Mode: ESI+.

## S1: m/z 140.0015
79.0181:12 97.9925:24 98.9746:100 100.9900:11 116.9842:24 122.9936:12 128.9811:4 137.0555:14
Best ion formula, uncertain: C2H6NO4S+. This scan alone may not settle the call. RT = 3.5 min.
Assigned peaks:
- 98.9746 H3O4S+ loss of C2H3N

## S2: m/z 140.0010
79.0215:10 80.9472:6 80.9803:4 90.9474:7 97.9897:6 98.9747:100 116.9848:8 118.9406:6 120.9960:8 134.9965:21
Reads as inorganic or metal-containing ion. RT = 3.6 min

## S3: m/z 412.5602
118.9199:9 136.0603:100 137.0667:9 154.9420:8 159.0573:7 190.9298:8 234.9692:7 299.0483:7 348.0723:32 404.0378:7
No annotation. RT = 3.7 min

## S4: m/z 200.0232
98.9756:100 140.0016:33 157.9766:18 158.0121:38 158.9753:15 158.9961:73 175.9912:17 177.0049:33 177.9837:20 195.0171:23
Likely calcium adduct ion: CaC6H10NO4+. This scan alone may not settle the call. RT = 3.7 min

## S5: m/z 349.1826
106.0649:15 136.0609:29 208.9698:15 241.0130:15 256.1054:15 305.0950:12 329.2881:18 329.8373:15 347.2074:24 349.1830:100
No annotation. RT = 3.7 min

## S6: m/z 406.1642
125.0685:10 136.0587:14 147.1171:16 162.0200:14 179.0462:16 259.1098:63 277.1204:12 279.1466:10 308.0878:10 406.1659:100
Neutral losses: C5H7NO3 to 277.1204. RT = 3.7 min

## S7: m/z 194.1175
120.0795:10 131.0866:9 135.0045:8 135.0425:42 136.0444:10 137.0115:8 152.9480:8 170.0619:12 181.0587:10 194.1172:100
Ion C11H16NO2+, likely [M+H]+ of C11H15NO2; structure open. RT = 3.8 min

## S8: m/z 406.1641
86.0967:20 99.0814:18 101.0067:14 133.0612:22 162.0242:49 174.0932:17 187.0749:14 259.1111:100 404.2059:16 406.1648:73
Ranked ion formulas (unconfirmed): C16H28N3O7S+ (71% of fragment height). RT = 3.8 min

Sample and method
Source: Mus musculus
MS platform: maXis
Preparation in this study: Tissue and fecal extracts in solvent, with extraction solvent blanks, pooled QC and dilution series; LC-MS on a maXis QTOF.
Project: CalTech murine model autism study
